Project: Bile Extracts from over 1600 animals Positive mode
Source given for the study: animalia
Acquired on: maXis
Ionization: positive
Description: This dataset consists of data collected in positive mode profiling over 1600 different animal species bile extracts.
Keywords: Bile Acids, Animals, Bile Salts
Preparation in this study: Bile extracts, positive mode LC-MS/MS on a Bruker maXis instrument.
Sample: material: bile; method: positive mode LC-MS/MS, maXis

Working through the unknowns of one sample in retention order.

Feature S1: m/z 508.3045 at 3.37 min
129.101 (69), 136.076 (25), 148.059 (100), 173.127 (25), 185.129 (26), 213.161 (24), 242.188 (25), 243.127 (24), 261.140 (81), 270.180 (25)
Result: Formula: undetermined. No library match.

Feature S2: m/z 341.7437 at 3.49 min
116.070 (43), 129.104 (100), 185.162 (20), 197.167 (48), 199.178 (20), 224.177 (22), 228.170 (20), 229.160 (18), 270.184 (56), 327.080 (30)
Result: By mass alone: 116.070 C5H10NO2+. Formula: undetermined. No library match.

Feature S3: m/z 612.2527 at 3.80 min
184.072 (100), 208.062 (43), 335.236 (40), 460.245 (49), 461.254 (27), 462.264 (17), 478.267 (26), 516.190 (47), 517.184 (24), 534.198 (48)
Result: Formula: undetermined. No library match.

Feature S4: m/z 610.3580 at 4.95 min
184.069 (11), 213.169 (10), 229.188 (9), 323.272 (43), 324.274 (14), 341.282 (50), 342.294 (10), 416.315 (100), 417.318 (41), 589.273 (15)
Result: Tentatively CC(CCC(=O)NCC(=O)O)C1CCC2C3CCC4CC(OC5OC(C(=O)O)C(O)C(O)C5O)CCC4(C)C3CCC12C or a related isomer (C32H51NO10, [M+H]+).
Candidates for C32H51NO10 [M+H]+, with the chance of each: CC(CCC(=O)NCC(=O)O)C1CCC2C3CCC4CC(OC5OC(C(=O)O)C(O)C(O)C5O)CCC4(C)C3CCC12C, p=55%; not listed, p=45%
